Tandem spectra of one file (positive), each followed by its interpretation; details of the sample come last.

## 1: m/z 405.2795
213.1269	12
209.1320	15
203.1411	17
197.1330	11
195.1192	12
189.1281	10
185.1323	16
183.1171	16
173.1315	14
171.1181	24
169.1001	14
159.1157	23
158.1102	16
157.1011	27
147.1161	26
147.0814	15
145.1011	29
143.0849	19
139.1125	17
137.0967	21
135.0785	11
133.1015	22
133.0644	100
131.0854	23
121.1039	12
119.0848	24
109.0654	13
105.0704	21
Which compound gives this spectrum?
By mass alone: 173.1315 C13H17+, 169.1001 C13H13+, 157.1011 C12H13+, 147.1161 C11H15+, 145.1011 C11H13+, 143.0849 C11H11+, 139.1125 C9H15O+, 137.0967 C9H13O+, 133.1015 C10H13+, 131.0854 C10H11+, 119.0848 C9H11+, 109.0654 C7H9O+, 105.0704 C8H9+. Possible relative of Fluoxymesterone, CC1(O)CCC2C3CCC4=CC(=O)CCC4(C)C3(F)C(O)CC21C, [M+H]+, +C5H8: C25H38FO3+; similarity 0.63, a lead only. RT 8.5 min.

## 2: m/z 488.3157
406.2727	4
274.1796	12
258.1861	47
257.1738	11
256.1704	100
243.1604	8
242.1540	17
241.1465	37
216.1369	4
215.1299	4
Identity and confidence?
Tentative formulas, best first: C32H42NO3+ 0.71. The first would be C32H41NO3 as [M+H]+. If C32H42NO3+: main product ions: 274.1796 C17H24NO2+, 258.1861 C17H24NO+, 256.1704 C17H22NO+, 242.1540 C16H20NO+. RT 8.6 min.

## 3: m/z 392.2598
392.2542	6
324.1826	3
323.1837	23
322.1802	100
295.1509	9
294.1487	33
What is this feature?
Tentative formulas, best first: C26H34NO2+ 0.27. RT 8.6 min.

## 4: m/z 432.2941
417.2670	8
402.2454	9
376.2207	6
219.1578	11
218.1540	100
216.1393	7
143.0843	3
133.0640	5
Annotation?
Tentative formulas, best first: C20H43NNaO7+ 0.11. RT 8.8 min.

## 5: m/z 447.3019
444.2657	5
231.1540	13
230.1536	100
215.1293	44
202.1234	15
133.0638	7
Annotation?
Likely formula C29H38N2O2 ([M+H]+, ion C29H39N2O2+). RT 8.8 min.
Assigned peaks: 133.0638 C9H9O+; 202.1234 C13H16NO+; 215.1293 C14H17NO+•; 230.1536 C15H20NO+

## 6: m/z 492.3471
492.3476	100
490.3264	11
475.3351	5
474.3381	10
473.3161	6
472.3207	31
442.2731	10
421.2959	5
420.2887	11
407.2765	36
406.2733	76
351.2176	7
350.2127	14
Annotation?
Best ion formula, uncertain: C32H46NO3+. RT 8.8 min.
Assigned peaks: 350.2127 C23H28NO2+; 406.2733 C27H36NO2+; 420.2887 C28H38NO2+; 474.3381 C32H44NO2+; 492.3476 precursor

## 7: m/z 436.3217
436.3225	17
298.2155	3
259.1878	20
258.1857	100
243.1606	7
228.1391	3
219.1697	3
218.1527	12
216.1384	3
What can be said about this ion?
Best ion formula, uncertain: C29H42NO2+. RT 9.0 min.
Assigned peaks: 218.1527 C14H20NO+; 258.1857 C17H24NO+; 436.3225 precursor

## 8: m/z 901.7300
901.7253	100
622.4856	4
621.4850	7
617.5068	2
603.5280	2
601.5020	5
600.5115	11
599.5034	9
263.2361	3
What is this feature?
Best ion formula, uncertain: C57H98NaO6+. RT 9.5 min.
Assigned peaks: 263.2361 C18H31O+; 603.5280 C37H72NaO4+; 901.7253 precursor

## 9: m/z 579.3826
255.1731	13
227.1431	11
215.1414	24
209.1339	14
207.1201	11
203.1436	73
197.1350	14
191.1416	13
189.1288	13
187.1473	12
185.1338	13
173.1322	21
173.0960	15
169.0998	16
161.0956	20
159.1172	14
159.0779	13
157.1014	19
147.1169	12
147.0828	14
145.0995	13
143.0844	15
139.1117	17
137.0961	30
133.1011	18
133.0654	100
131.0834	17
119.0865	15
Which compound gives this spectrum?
Tentatively CC(C=CC=C(C)C=CC1=C(C)C(=O)CCC1(C)C)=CC=CC=C(C=O)C=CC=C(C)C=CC1=C(C)C(=O)CCC1(C)C or a related isomer (C40H50O3, [M+H]+). Likely class: Prenol lipids. RT 9.7 min.
Assigned peaks: 133.0654 C9H9O+; 133.1011 C10H13+; 137.0961 C9H13O+; 139.1117 C9H15O+; 143.0844 C11H11+; 147.1169 C11H15+; 157.1014 C12H13+; 159.1172 C12H15+; 161.0956 C11H13O+; 173.0960 C12H13O+; 173.1322 C13H17+; 187.1473 C14H19+; 203.1436 C14H19O+; 227.1431 C16H19O+; 255.1731 C18H23O+

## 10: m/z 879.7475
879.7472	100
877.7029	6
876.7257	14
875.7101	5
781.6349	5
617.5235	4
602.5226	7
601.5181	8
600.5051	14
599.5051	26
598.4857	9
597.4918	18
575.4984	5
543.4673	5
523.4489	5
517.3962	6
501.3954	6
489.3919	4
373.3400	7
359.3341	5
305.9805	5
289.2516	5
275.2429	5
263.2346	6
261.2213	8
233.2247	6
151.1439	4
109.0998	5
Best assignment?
Best ion formula, uncertain: C57H99O6+. RT 9.8 min.

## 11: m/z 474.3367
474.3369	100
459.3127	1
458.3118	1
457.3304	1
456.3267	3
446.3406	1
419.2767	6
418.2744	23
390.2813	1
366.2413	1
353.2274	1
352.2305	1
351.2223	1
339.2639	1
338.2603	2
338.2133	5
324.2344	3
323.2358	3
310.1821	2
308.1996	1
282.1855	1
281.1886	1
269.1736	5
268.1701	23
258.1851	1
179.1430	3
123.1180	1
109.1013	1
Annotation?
Precursor loses H2O to 456.3267, C4H8 to 418.2744. RT 10.0 min.

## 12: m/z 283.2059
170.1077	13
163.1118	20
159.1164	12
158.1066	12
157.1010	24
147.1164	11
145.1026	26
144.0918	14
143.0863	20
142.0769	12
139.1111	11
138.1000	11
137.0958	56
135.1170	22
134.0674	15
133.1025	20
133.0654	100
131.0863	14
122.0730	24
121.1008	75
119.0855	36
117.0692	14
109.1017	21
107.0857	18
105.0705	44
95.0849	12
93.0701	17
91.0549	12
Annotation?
Likely formula C20H26O ([M+H]+, ion C20H27O+). RT 10.2 min.
Structure candidates for C20H26O [M+H]+, most likely first: 3,4-didehydroretinal, CC(C=CC=C(C)C=CC1=C(C)C=CCC1(C)C)=CC=O: 0.39; not listed: 0.61
Assigned peaks: 91.0549 C7H7+; 93.0701 C7H9+; 95.0849 C7H11+; 105.0705 C8H9+; 107.0857 C8H11+; 109.1017 C8H13+; 117.0692 C9H9+; 119.0855 C9H11+; 121.1008 C9H13+; 122.0730 C8H10O+•; 131.0863 C10H11+; 133.0654 C9H9O+; 135.1170 C10H15+; 137.0958 C9H13O+; 139.1111 C9H15O+; 142.0769 C11H10+•; 143.0863 C11H11+; 147.1164 C11H15+; 157.1010 C12H13+; 159.1164 C12H15+; 163.1118 C11H15O+

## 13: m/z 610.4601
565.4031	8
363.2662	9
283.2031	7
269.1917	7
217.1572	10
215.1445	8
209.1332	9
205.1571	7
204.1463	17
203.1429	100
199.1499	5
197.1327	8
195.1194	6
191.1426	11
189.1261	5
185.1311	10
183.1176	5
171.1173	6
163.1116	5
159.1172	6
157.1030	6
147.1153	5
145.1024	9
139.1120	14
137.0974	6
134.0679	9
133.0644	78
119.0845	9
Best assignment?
By mass alone: 171.1173 C13H15+, 159.1172 C12H15+, 139.1120 C9H15O+, 119.0845 C9H11+. RT 10.3 min.

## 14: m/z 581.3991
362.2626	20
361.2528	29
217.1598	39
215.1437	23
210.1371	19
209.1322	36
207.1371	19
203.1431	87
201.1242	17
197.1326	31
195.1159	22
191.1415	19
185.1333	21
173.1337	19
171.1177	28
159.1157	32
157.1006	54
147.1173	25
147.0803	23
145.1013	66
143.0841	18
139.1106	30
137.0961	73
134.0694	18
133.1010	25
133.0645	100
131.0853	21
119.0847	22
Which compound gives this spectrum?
Likely formula C40H52O3 ([M+H]+, ion C40H53O3+). Likely class: Prenol lipids. RT 10.4 min.
Structure candidates for C40H52O3 [M+H]+, most likely first: Phoenicoxanthin, CC(C=CC=C(C)C=CC1=C(C)C(=O)CCC1(C)C)=CC=CC=C(C)C=CC=C(C)C=CC1=C(C)C(=O)C(O)CC1(C)C: 0.15; not listed: 0.85
Assigned peaks: 119.0847 C9H11+; 131.0853 C10H11+; 133.0645 C9H9O+; 133.1010 C10H13+; 137.0961 C9H13O+; 145.1013 C11H13+; 147.0803 C10H11O+; 147.1173 C11H15+; 157.1006 C12H13+; 159.1157 C12H15+; 185.1333 C14H17+; 195.1159 C15H15+; 197.1326 C15H17+; 203.1431 C14H19O+; 207.1371 C13H19O2+; 209.1322 C16H17+; 215.1437 C15H19O+; 361.2528 C26H33O+

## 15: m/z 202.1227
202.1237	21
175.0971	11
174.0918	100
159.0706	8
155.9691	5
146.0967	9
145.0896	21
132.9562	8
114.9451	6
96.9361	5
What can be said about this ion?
Best ion formula, uncertain: C13H16NO+. This spectrum alone may not be enough to confirm it. RT 10.5 min.
Structure candidates for C13H15NO [M+H]+, most likely first: 6-ethoxy-2,4-dimethylquinoline, CCOc1ccc2nc(C)cc(C)c2c1: 0.47; not listed: 0.53
Assigned peaks: 146.0967 C10H12N+; 174.0918 C11H12NO+; 202.1237 precursor

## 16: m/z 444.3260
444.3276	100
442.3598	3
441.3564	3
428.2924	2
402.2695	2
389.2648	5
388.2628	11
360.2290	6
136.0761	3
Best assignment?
Best ion formula, uncertain: C31H42NO+. RT 10.6 min.

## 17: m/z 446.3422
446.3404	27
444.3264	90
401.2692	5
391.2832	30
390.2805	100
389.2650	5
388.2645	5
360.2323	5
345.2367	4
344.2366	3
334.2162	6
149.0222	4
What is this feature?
Precursor loses C4H8 to 390.2805. Tentative formulas, best first: C31H44NO+ 0.83. If C31H44NO+: peaks explained: 390.2805 C27H36NO+, 388.2645 C27H34NO+, 360.2323 C25H30NO+, 334.2162 C23H28NO+. RT 10.7 min.

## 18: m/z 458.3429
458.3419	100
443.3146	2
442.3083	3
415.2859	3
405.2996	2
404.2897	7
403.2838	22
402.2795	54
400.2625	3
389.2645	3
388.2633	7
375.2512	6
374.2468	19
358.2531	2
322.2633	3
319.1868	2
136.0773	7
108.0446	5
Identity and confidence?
Precursor loses C4H8 to 402.2795. By mass alone: 108.0446 C6H6NO+. RT 10.7 min.

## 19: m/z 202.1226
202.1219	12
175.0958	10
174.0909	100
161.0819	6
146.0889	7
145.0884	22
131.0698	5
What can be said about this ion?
[M+H]+ of C13H15NO; best candidate, uncertain: 6-ethoxy-2,4-dimethylquinoline, CCOc1ccc2nc(C)cc(C)c2c1. RT 11.0 min.
Structure candidates for C13H15NO [M+H]+, most likely first: 6-ethoxy-2,4-dimethylquinoline, CCOc1ccc2nc(C)cc(C)c2c1: 0.66; not listed: 0.34
Assigned peaks: 145.0884 C10H11N+•; 174.0909 C11H12NO+; 202.1219 precursor

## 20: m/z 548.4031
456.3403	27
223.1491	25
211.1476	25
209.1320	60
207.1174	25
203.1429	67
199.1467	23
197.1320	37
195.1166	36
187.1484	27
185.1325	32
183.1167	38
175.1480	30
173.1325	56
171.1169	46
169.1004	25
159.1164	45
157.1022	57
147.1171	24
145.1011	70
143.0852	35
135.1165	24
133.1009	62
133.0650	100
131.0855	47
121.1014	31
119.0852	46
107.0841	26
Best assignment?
By mass alone: 173.1325 C13H17+, 171.1169 C13H15+, 169.1004 C13H13+, 159.1164 C12H15+, 147.1171 C11H15+, 145.1011 C11H13+, 143.0852 C11H11+, 135.1165 C10H15+, 133.1009 C10H13+, 131.0855 C10H11+, 121.1014 C9H13+, 119.0852 C9H11+. RT 11.1 min.

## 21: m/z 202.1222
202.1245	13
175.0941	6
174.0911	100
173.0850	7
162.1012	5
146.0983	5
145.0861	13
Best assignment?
Best ion formula, uncertain: C13H16NO+. This spectrum alone may not be enough to confirm it. RT 11.5 min.
Structure candidates for C13H15NO [M+H]+, most likely first: 6-ethoxy-2,4-dimethylquinoline, CCOc1ccc2nc(C)cc(C)c2c1: 0.17; not listed: 0.83
Assigned peaks: 174.0911 C11H12NO+; 202.1245 precursor

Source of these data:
Source given for the study: food metagenome
Acquired on: maXis
Study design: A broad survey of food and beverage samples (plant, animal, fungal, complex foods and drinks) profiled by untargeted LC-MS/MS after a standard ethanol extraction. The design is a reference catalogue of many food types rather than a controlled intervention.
Extract: ethanol-water (9:1)
Method: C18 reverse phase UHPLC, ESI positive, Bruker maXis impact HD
Setting: liquid
Food category: reference material_animalfeedorsupplement
Project: GFOP - Food - Beverage - Data set 1
